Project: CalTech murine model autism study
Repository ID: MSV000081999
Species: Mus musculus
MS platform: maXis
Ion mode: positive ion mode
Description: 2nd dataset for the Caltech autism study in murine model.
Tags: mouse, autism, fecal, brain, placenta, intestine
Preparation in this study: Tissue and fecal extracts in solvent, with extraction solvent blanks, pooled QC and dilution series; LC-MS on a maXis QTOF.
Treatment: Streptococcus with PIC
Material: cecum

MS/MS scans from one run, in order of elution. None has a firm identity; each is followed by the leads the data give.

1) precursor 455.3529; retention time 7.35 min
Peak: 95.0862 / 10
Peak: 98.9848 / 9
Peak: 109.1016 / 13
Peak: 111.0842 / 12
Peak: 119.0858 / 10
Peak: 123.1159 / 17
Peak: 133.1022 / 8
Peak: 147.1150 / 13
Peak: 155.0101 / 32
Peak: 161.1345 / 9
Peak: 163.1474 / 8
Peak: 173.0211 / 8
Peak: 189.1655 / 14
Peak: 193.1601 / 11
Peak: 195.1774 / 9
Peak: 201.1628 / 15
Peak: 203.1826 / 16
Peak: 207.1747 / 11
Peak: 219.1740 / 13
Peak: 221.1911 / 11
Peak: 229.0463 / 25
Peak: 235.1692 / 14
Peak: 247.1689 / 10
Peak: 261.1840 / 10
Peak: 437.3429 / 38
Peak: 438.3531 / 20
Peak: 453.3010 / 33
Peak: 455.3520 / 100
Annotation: Ion C30H47O3+, likely [M+H]+ of C30H46O3; structure open.
Peak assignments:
- 95.0862 = C7H11+
- 109.1016 = C8H13+
- 119.0858 = C9H11+
- 123.1159 = C9H15+
- 133.1022 = C10H13+
- 163.1474 = C12H19+
- 189.1655 = C14H21+
- 193.1601 = C13H21O+
- 201.1628 = C15H21+
- 207.1747 = C14H23O+
- 219.1740 = C15H23O+
- 221.1911 = C15H25O+
- 235.1692 = C15H23O2+
- 247.1689 = C16H23O2+
- 261.1840 = C17H25O2+ (C13H22O lost)
- 437.3429 = C30H45O2+ (H2O lost)
- 455.3520 = precursor
Structure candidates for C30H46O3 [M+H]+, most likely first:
- 0.08 3-Hydroxy-11-ursen-28,13-olide, CC1CCC23CCC4(C)C5(C)CCC6C(C)(C)C(O)CCC6(C)C5C=CC4(OC2=O)C3C1C
- 0.03 3alpha-hydroxyolean-11-en-28,13beta-olide, CC1(C)CCC23CCC4(C)C5(C)CCC6C(C)(C)C(O)CCC6(C)C5C=CC4(OC2=O)C3C1
- 0.89 not listed

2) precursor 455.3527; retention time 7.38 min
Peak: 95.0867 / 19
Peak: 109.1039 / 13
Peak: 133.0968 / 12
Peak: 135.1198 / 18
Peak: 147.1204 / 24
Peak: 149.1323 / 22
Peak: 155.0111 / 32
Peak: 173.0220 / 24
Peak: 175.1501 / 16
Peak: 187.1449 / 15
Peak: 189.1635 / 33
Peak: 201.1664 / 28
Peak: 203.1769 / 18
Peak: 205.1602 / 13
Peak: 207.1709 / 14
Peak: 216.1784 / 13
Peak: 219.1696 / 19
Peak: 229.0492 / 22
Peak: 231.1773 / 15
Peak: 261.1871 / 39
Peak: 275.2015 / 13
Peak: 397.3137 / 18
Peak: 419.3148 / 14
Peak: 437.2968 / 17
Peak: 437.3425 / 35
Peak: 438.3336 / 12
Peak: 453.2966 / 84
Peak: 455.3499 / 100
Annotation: Ion formula C30H47O3+; adduct and structure open. Much of the strong signal is not assigned to this ion.

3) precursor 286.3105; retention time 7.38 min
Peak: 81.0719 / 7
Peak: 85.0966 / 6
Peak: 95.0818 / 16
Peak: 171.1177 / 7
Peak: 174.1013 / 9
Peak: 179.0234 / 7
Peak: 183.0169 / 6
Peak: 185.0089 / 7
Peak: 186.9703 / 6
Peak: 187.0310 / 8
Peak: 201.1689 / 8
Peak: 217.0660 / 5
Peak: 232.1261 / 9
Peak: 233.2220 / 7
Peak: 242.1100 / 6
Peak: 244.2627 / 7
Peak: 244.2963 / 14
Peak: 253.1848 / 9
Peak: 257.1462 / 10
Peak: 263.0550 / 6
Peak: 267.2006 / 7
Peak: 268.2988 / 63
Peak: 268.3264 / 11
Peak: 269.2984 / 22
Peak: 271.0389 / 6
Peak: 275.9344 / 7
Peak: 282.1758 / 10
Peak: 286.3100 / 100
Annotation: Ion formula C18H40NO+; adduct and structure open.

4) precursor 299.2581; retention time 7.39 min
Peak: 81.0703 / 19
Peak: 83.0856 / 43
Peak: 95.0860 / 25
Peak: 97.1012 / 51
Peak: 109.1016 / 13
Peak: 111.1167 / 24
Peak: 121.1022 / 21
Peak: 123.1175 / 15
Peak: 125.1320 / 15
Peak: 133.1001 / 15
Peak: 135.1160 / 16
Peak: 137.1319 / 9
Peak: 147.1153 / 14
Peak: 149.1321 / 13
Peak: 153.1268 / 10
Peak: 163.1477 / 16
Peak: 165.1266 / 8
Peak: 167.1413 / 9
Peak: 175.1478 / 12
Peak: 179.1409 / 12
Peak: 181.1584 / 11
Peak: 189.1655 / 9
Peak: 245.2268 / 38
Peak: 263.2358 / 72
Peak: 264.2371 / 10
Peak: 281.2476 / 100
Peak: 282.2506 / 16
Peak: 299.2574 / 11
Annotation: Ion formula C18H35O3+; adduct and structure open.
Peak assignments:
- 81.0703 = C6H9+
- 83.0856 = C6H11+
- 95.0860 = C7H11+
- 97.1012 = C7H13+
- 109.1016 = C8H13+ (C10H22O3 lost)
- 111.1167 = C8H15+ (C10H20O3 lost)
- 121.1022 = C9H13+ (C9H22O3 lost)
- 123.1175 = C9H15+ (C9H20O3 lost)
- 125.1320 = C9H17+ (C9H18O3 lost)
- 133.1001 = C10H13+ (C8H22O3 lost)
- 135.1160 = C10H15+ (C8H20O3 lost)
- 137.1319 = C10H17+ (C8H18O3 lost)
- 149.1321 = C11H17+ (C7H18O3 lost)
- 153.1268 = C10H17O+ (C8H18O2 lost)
- 163.1477 = C12H19+ (C6H16O3 lost)
- 181.1584 = C12H21O+ (C6H14O2 lost)
- 245.2268 = C18H29+ (3 H2O lost)
- 263.2358 = C18H31O+ (2 H2O lost)
- 281.2476 = C18H33O2+ (H2O lost)
- 299.2574 = precursor

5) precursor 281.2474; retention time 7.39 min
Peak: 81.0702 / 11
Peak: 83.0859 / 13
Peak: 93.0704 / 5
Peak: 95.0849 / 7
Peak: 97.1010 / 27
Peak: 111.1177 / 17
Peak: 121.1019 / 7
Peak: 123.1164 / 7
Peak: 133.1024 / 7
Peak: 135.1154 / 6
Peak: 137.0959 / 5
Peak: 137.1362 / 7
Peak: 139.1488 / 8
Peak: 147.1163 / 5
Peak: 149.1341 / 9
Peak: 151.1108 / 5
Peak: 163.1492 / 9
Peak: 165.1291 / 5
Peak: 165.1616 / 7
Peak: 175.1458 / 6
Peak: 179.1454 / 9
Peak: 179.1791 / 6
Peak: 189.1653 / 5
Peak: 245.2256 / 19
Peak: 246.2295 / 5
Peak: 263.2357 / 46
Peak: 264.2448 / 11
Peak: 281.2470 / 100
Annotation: Ion C18H33O2+, likely [M+H]+ of C18H32O2; structure open. Class: Fatty Acyls.
Peak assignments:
- 81.0702 = C6H9+
- 83.0859 = C6H11+ (C12H22O2 lost)
- 93.0704 = C7H9+ (C11H24O2 lost)
- 95.0849 = C7H11+ (C11H22O2 lost)
- 97.1010 = C7H13+ (C11H20O2 lost)
- 111.1177 = C8H15+ (C10H18O2 lost)
- 121.1019 = C9H13+ (C9H20O2 lost)
- 123.1164 = C9H15+ (C9H18O2 lost)
- 133.1024 = C10H13+ (C8H20O2 lost)
- 137.0959 = C9H13O+ (C9H20O lost)
- 139.1488 = C10H19+ (C8H14O2 lost)
- 147.1163 = C11H15+ (C7H18O2 lost)
- 151.1108 = C10H15O+ (C8H18O lost)
- 163.1492 = C12H19+ (C6H14O2 lost)
- 179.1791 = C13H23+ (C5H10O2 lost)
- 245.2256 = C18H29+ (2 H2O lost)
- 263.2357 = C18H31O+ (H2O lost)
- 281.2470 = precursor

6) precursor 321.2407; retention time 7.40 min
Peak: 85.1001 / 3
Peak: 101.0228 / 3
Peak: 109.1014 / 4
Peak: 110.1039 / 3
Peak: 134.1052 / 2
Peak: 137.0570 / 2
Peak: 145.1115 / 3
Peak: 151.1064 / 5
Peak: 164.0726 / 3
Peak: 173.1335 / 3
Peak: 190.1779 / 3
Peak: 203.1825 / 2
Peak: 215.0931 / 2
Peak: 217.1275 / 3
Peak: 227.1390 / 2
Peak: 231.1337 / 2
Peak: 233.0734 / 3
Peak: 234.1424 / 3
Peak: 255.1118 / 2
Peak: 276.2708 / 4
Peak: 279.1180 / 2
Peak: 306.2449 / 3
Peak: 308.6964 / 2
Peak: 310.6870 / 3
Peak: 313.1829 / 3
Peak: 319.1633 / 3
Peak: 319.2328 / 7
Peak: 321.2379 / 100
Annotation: Ion formula C18H34NaO3+; adduct and structure open. Another ion of the same compound would help confirm this.

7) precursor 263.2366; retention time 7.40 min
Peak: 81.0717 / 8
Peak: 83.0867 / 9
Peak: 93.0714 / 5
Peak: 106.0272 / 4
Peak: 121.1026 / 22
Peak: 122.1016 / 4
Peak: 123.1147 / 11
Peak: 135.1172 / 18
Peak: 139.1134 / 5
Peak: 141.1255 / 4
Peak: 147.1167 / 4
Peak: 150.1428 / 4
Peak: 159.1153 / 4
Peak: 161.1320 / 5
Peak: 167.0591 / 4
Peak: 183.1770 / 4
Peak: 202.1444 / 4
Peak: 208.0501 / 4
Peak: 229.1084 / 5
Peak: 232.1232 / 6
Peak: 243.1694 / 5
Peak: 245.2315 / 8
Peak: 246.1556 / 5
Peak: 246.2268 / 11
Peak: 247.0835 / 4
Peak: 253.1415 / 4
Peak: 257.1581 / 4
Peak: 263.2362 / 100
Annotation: Ion formula C18H31O+; adduct and structure open.

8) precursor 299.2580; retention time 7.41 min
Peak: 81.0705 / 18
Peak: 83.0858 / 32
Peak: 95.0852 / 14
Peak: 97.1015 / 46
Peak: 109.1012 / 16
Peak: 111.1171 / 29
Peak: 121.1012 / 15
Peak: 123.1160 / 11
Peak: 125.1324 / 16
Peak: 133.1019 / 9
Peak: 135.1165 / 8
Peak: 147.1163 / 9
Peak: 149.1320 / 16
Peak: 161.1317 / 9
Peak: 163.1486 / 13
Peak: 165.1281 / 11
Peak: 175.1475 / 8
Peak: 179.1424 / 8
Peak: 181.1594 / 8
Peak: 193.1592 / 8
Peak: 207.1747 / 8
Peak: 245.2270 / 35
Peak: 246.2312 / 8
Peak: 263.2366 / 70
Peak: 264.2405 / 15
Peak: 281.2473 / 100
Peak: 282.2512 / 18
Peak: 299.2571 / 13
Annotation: Ion formula C18H35O3+; adduct and structure open.
Peak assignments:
- 81.0705 = C6H9+
- 83.0858 = C6H11+
- 95.0852 = C7H11+
- 97.1015 = C7H13+
- 109.1012 = C8H13+ (C10H22O3 lost)
- 111.1171 = C8H15+ (C10H20O3 lost)
- 121.1012 = C9H13+ (C9H22O3 lost)
- 123.1160 = C9H15+ (C9H20O3 lost)
- 125.1324 = C9H17+ (C9H18O3 lost)
- 133.1019 = C10H13+ (C8H22O3 lost)
- 135.1165 = C10H15+ (C8H20O3 lost)
- 147.1163 = C11H15+ (C7H20O3 lost)
- 149.1320 = C11H17+ (C7H18O3 lost)
- 161.1317 = C12H17+ (C6H18O3 lost)
- 163.1486 = C12H19+ (C6H16O3 lost)
- 181.1594 = C12H21O+ (C6H14O2 lost)
- 245.2270 = C18H29+ (3 H2O lost)
- 263.2366 = C18H31O+ (2 H2O lost)
- 281.2473 = C18H33O2+ (H2O lost)
- 299.2571 = precursor

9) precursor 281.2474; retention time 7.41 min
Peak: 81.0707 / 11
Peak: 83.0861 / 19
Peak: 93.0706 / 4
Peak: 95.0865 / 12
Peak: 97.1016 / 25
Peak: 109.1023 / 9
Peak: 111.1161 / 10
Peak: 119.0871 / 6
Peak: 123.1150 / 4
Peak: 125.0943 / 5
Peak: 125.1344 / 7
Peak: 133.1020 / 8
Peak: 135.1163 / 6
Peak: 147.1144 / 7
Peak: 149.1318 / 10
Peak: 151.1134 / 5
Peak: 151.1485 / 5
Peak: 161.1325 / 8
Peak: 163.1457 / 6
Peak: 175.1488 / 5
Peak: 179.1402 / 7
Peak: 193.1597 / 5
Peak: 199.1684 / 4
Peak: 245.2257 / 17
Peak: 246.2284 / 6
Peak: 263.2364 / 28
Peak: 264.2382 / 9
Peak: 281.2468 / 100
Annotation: Ion C18H33O2+, likely [M+H]+ of C18H32O2; structure open. Class: Fatty Acyls.
Peak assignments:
- 81.0707 = C6H9+
- 83.0861 = C6H11+ (C12H22O2 lost)
- 93.0706 = C7H9+ (C11H24O2 lost)
- 95.0865 = C7H11+ (C11H22O2 lost)
- 97.1016 = C7H13+ (C11H20O2 lost)
- 109.1023 = C8H13+ (C10H20O2 lost)
- 111.1161 = C8H15+ (C10H18O2 lost)
- 133.1020 = C10H13+ (C8H20O2 lost)
- 135.1163 = C10H15+ (C8H18O2 lost)
- 149.1318 = C11H17+ (C7H16O2 lost)
- 151.1485 = C11H19+ (C7H14O2 lost)
- 193.1597 = C13H21O+ (C5H12O lost)
- 199.1684 = C12H23O2+ (C6H10 lost)
- 245.2257 = C18H29+ (2 H2O lost)
- 263.2364 = C18H31O+ (H2O lost)
- 281.2468 = precursor

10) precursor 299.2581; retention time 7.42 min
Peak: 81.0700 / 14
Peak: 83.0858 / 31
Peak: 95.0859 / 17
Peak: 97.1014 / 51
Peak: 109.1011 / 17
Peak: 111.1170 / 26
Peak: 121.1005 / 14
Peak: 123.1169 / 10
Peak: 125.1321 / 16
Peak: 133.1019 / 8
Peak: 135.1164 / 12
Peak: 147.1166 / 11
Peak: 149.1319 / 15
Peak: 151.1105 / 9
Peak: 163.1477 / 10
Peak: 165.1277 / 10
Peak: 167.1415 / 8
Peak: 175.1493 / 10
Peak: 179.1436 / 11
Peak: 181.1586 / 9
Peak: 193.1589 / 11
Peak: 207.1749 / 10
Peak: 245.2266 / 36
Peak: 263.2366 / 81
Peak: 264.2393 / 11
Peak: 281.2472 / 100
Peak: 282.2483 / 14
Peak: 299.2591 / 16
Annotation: Ion formula C18H35O3+; adduct and structure open.
Peak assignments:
- 81.0700 = C6H9+
- 83.0858 = C6H11+
- 95.0859 = C7H11+
- 97.1014 = C7H13+
- 109.1011 = C8H13+ (C10H22O3 lost)
- 111.1170 = C8H15+ (C10H20O3 lost)
- 121.1005 = C9H13+ (C9H22O3 lost)
- 123.1169 = C9H15+ (C9H20O3 lost)
- 125.1321 = C9H17+ (C9H18O3 lost)
- 133.1019 = C10H13+ (C8H22O3 lost)
- 135.1164 = C10H15+ (C8H20O3 lost)
- 147.1166 = C11H15+ (C7H20O3 lost)
- 149.1319 = C11H17+ (C7H18O3 lost)
- 151.1105 = C10H15O+ (C8H20O2 lost)
- 163.1477 = C12H19+ (C6H16O3 lost)
- 181.1586 = C12H21O+ (C6H14O2 lost)
- 245.2266 = C18H29+ (3 H2O lost)
- 263.2366 = C18H31O+ (2 H2O lost)
- 281.2472 = C18H33O2+ (H2O lost)
- 299.2591 = precursor

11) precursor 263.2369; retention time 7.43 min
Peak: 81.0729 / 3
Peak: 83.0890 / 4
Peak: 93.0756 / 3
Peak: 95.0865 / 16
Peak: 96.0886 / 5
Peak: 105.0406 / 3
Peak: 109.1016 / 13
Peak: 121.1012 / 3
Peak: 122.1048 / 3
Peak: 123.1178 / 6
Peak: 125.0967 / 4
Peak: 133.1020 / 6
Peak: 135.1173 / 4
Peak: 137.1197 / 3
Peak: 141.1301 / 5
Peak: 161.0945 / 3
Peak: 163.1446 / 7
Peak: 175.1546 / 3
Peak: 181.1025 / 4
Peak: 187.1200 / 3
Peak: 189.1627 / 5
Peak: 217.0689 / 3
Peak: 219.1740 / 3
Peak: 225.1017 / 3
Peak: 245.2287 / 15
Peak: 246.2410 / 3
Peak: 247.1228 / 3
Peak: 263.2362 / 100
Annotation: Ion formula C18H31O+; adduct and structure open.

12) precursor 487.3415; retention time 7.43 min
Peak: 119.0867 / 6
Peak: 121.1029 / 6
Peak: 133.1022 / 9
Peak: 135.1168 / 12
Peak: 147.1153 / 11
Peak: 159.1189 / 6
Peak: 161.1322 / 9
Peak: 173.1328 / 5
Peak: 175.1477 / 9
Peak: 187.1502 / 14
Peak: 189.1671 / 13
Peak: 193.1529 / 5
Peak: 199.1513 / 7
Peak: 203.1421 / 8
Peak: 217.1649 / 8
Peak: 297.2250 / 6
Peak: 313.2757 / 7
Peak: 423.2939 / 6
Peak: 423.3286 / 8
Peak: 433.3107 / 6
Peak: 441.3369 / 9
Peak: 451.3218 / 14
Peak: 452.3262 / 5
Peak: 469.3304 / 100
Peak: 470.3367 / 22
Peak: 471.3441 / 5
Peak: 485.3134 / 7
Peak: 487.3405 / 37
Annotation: Ion C30H47O5+, likely [M+H]+ of C30H46O5; structure open.
Peak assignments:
- 119.0867 = C9H11+
- 133.1022 = C10H13+
- 135.1168 = C10H15+
- 161.1322 = C12H17+
- 173.1328 = C13H17+
- 175.1477 = C13H19+
- 203.1421 = C14H19O+
- 313.2757 = C19H37O3+ (C11H10O2 lost)
- 423.3286 = C29H43O2+ (CH2O2 + H2O lost)
- 433.3107 = C30H41O2+ (3 H2O lost)
- 441.3369 = C29H45O3+ (CH2O2 lost)
- 451.3218 = C30H43O3+ (2 H2O lost)
- 469.3304 = C30H45O4+ (H2O lost)
- 487.3405 = precursor

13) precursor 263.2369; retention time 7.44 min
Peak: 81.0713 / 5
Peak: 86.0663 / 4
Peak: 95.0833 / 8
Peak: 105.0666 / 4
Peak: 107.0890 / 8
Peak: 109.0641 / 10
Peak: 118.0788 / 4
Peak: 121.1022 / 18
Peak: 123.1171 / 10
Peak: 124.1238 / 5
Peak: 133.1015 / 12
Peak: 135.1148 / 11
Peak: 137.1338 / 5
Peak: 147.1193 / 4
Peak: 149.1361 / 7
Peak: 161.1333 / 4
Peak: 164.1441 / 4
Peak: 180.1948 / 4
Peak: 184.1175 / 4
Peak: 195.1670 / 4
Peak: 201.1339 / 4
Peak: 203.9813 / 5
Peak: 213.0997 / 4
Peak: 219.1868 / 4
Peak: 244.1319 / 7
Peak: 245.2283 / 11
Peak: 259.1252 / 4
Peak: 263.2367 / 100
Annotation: Ion formula C18H31O+; adduct and structure open.

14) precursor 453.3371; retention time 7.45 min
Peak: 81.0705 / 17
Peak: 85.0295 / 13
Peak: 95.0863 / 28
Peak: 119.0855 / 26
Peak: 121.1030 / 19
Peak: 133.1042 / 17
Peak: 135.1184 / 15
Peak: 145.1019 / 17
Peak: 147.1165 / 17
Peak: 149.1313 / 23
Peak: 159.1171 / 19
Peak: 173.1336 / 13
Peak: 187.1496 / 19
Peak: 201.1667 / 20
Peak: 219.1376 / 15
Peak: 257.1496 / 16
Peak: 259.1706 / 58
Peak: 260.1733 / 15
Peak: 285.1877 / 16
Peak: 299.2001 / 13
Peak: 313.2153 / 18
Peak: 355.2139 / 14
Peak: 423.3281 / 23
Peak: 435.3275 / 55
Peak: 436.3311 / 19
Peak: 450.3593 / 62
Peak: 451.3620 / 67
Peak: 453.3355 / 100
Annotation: Ion formula probably C30H45O3+.
Peak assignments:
- 81.0705 = C6H9+
- 85.0295 = C4H5O2+
- 95.0863 = C7H11+
- 119.0855 = C9H11+
- 145.1019 = C11H13+
- 147.1165 = C11H15+
- 149.1313 = C11H17+
- 159.1171 = C12H15+
- 173.1336 = C13H17+
- 187.1496 = C14H19+
- 219.1376 = C14H19O2+
- 259.1706 = C17H23O2+ (C13H22O lost)
- 299.2001 = C20H27O2+ (C10H18O lost)
- 313.2153 = C21H29O2+ (C9H16O lost)
- 423.3281 = C29H43O2+ (CH2O lost)
- 435.3275 = C30H43O2+ (H2O lost)
- 453.3355 = precursor

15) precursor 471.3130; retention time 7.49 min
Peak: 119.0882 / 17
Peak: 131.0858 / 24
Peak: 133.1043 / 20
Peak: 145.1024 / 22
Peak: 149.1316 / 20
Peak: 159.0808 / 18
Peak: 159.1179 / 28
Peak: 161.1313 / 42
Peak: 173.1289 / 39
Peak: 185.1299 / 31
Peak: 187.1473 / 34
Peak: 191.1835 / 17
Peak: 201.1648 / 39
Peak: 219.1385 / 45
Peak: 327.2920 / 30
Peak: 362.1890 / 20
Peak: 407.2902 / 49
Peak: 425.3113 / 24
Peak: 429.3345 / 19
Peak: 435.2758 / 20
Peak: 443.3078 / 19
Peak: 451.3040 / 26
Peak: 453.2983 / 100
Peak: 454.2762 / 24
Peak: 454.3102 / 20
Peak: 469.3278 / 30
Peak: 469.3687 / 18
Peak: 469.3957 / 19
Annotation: Ion formula probably C29H43O5+. A better scan would help confirm this.

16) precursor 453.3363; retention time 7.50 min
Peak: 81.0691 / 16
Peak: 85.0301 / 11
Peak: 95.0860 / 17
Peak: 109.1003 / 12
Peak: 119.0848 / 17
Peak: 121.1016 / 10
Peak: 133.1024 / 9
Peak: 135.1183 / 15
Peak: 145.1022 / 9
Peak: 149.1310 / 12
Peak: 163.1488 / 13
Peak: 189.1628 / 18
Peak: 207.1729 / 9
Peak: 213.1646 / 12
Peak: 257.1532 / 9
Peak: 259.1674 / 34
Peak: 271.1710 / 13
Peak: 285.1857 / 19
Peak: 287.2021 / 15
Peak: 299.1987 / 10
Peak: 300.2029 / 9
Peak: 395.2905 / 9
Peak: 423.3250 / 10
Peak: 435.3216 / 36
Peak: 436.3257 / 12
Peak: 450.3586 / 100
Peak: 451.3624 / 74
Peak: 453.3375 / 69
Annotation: Ion formula probably C30H45O3+.

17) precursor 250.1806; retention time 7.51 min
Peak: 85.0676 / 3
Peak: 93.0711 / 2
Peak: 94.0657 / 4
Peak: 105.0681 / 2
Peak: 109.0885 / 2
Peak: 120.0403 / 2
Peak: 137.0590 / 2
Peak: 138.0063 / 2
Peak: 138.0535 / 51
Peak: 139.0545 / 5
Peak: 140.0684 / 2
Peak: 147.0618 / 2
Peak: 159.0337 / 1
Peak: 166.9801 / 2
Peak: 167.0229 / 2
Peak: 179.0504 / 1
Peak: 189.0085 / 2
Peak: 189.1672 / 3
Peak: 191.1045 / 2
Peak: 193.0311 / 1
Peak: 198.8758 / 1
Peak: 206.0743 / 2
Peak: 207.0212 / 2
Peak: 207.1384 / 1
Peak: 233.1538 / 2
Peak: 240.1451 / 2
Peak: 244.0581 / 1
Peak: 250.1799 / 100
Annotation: Ion formula C15H24NO2+; adduct and structure open.

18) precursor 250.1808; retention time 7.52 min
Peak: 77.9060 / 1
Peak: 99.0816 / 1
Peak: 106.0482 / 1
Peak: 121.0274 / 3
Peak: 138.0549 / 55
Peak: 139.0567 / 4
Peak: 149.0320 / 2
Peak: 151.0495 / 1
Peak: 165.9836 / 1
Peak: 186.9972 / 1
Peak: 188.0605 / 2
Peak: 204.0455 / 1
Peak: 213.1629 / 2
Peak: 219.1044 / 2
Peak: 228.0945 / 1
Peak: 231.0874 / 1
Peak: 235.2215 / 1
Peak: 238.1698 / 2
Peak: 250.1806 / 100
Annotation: Ion C15H24NO2+, likely [M+H]+ of C15H23NO2; structure open.
Peak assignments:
- 121.0274 = C7H5O2+ (C8H19N lost)
- 138.0549 = C7H8NO2+ (C8H16 lost)
- 250.1806 = precursor
Structure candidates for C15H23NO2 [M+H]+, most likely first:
- 0.10 Octyl 4-aminobenzoate, CCCCCCCCOC(=O)c1ccc(N)cc1
- 0.06 2-ethylhexyl 4-aminobenzoate, CCCCC(CC)COC(=O)c1ccc(N)cc1
- 0.06 4-(octylamino)benzoic acid, CCCCCCCCNc1ccc(C(=O)O)cc1
- 0.03 Benzoic acid, 3-amino-, octyl ester, CCCCCCCCOC(=O)c1cccc(N)c1
- 0.75 not listed

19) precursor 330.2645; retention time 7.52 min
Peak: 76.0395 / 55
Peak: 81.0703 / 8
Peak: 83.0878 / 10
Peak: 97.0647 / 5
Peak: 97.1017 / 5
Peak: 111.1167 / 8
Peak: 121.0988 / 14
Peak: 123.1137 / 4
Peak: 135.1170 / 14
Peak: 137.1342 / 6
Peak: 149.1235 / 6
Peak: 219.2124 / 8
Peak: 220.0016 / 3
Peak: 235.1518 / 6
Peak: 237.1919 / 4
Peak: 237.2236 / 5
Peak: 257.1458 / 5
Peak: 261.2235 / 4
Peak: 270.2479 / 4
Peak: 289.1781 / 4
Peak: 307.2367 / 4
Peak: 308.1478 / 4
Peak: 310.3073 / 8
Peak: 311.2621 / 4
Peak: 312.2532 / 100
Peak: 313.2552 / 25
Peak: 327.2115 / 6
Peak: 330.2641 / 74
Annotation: [M+H]+ of C18H35NO4; probably 3-hydroxyhexadecanoyl glycine, CCCCCCCCCCCCCC(O)CC(=O)NCC(=O)O or a near isomer. Class: Carboxylic acids and derivatives.
Peak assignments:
- 76.0395 = C2H6NO2+
- 81.0703 = C6H9+
- 97.0647 = C6H9O+
- 97.1017 = C7H13+
- 111.1167 = C8H15+
- 135.1170 = C10H15+ (C8H21NO4 lost)
- 219.2124 = C16H27+ (C2H9NO4 lost)
- 312.2532 = C18H34NO3+ (H2O lost)
- 330.2641 = precursor
Structure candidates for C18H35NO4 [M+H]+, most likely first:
- 0.77 3-hydroxyhexadecanoyl glycine, CCCCCCCCCCCCCC(O)CC(=O)NCC(=O)O
- 0.23 not listed
